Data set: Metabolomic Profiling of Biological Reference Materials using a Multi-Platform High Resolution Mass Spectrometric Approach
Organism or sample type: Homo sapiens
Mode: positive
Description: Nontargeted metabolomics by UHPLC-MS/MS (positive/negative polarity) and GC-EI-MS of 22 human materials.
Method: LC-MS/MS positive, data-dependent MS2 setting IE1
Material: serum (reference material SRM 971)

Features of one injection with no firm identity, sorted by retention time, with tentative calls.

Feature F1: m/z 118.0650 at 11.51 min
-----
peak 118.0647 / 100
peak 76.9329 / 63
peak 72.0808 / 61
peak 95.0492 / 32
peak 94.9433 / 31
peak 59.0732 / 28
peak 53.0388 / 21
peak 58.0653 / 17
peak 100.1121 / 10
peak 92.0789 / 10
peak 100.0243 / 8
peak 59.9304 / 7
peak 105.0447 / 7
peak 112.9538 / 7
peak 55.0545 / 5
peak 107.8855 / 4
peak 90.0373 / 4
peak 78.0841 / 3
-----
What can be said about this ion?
Ion formula C8H8N+; adduct and structure open.

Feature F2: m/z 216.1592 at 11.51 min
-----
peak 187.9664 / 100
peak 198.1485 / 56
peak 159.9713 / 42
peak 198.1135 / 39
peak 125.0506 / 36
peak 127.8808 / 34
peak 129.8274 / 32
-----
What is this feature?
Likely formula C11H21NO3 ([M+H]+, ion C11H22NO3+).

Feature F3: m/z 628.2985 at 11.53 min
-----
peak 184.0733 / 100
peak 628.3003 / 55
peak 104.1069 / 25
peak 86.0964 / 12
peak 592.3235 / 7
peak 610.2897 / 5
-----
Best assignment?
Small ions: 104.1069 C5H14NO+, 86.0964 C5H12N+. Candidate ion formulas, none certain: C34H43N3NaO7+, score 0.29. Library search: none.

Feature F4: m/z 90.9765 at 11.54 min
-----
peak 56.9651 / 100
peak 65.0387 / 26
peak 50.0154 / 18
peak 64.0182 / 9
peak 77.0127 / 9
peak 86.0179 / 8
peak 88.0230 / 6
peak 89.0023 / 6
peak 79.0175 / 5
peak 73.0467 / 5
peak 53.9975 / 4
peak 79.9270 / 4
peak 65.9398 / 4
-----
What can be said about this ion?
No confident formula. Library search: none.

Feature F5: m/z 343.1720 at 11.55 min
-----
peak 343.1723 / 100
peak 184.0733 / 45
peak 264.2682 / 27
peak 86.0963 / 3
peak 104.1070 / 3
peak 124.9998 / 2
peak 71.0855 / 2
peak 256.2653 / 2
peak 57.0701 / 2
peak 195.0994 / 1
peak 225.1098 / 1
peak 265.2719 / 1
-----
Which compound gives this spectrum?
Small ions: 104.1070 C5H14NO+, 86.0963 C5H12N+. No confident formula. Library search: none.

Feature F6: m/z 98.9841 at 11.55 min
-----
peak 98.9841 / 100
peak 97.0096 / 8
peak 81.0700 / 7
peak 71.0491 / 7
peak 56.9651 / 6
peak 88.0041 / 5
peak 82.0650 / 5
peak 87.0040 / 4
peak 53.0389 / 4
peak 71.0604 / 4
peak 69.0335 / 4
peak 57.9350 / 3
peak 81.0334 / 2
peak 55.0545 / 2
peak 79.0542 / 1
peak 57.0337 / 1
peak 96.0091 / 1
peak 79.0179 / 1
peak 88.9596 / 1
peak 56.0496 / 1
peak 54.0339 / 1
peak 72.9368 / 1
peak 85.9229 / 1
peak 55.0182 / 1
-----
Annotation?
No confident formula. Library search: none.

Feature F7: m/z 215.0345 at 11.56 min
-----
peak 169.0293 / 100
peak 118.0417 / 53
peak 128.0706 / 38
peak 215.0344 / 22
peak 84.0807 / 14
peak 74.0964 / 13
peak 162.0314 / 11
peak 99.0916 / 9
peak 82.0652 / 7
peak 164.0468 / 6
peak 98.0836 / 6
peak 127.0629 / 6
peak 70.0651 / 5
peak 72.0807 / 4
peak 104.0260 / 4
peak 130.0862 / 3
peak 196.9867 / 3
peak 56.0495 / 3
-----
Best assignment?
Likely formula C6H12Cl2N2O2 ([M+H]+, ion C6H13Cl2N2O2+). Class: Carboxylic acids and derivatives.
Annotated peaks: 70.0651 = C4H8N+; 74.0964 = C4H12N+; 82.0652 = C5H8N+; 84.0807 = C5H10N+; 99.0916 = C5H11N2+; 118.0417 = C5H9ClN+ (loss of CH4ClNO2); 164.0468 = C6H11ClNO2+ (loss of H2ClN); 169.0293 = C5H11Cl2N2+ (loss of CH2O2); 215.0344 = C6H13Cl2N2O2+ (precursor)
Ranked candidates for C6H12Cl2N2O2 [M+H]+: 2,6-bis(chloroamino)hexanoic acid, O=C(O)C(CCCCNCl)NCl: 0.33; 2-amino-6-(dichloroamino)hexanoic acid, NC(CCCCN(Cl)Cl)C(=O)O: 0.16; other: 0.51

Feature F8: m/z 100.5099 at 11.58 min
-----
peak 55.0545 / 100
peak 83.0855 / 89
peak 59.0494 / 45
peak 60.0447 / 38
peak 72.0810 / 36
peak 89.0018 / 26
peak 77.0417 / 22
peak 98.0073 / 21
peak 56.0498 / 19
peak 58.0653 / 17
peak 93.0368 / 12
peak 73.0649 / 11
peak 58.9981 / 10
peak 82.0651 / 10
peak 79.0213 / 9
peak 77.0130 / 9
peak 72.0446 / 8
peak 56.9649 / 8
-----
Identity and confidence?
No confident formula. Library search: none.
